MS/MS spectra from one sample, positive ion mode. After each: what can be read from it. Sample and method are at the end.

MsmsSpectrum(id=1, precursorMz=356.2188, ms2=[(103.0548, 0.13, "C8H7+"), (131.0497, 0.29, "C9H7O+"), (135.0434, 1.00, "C8H7O2+"), (136.0439, 0.12), (160.0959, 0.06, "C7H14NO3+ (loss of C15H16)"), (161.0587, 0.09, "C10H9O2+ (loss of C12H21NO)"), (175.0768, 0.12), (188.0867, 0.07), (213.0918, 0.06, "C14H13O2+ (loss of C8H17NO)"), (215.1081, 0.07)])
-> Composition C22H30NO3+; not identified further. This scan alone may not settle the call. Eluted at 521 s.

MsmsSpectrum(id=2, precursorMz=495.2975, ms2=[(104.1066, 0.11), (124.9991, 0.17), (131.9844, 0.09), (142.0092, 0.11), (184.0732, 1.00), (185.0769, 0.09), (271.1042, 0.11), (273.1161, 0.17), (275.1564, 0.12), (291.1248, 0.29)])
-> By mass alone: 104.1066 C5H14NO+. No formula scored well. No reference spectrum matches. Eluted at 496 s.

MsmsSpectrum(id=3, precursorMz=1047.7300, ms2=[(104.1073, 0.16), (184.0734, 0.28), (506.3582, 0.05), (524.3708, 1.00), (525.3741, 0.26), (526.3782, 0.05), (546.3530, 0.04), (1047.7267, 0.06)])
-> Composition C52H109N2O14P2+; not identified further. Some main peaks are unassigned, so the spectrum may be mixed. Eluted at 525 s.

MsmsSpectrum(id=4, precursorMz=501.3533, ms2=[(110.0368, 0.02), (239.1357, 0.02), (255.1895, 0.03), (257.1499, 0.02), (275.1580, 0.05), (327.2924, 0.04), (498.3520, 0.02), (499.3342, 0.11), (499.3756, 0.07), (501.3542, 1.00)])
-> Ion formula probably C29H50NaO5+. Another ion of the same compound would help confirm this. Eluted at 495 s.

MsmsSpectrum(id=5, precursorMz=975.6898, ms2=[(335.2591, 0.05, "C21H35O3+"), (368.9556, 0.03), (481.3180, 0.03), (482.3503, 0.03), (497.3222, 0.07, "C29H46NaO5+"), (498.3286, 0.47), (499.3400, 1.00), (500.3404, 0.31), (501.3554, 0.06), (512.2571, 0.04)])
-> Ion formula probably C58H96NaO10+. Eluted at 550 s.

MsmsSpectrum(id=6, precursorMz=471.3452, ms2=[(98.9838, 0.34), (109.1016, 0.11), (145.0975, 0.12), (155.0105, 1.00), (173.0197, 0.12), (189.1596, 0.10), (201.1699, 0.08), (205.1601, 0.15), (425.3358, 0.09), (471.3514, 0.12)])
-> Ion formula probably C30H47O4+. This spectrum alone may not be enough to confirm it. Some main peaks are unassigned, so the spectrum may be mixed. Eluted at 492 s.

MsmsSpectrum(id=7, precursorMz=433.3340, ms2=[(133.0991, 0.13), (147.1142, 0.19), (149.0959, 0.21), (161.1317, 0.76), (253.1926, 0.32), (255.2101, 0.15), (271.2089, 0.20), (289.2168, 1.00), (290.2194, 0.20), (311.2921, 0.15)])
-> By mass alone: 161.1317 C12H17+, 149.0959 C10H13O+. No formula scored well. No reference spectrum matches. Eluted at 521 s.

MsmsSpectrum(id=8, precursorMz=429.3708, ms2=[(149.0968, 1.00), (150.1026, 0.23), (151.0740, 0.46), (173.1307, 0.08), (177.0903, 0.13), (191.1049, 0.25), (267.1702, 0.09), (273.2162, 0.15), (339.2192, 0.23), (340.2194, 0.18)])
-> No formula scored well. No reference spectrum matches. Eluted at 540 s.

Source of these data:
Organism: Homo sapiens and Solanum lycopersicum mixture
Instrument: maXis
Preparation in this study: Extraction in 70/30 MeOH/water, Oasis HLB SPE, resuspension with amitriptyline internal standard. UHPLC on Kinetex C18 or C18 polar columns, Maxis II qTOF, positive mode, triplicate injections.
Sample: extract: 70/30 methanol/water, SPE Oasis HLB; serum percent: 75; material: mixture of human serum (NIST SRM 1950), human fecal extracts and tomato seedling extract
Study: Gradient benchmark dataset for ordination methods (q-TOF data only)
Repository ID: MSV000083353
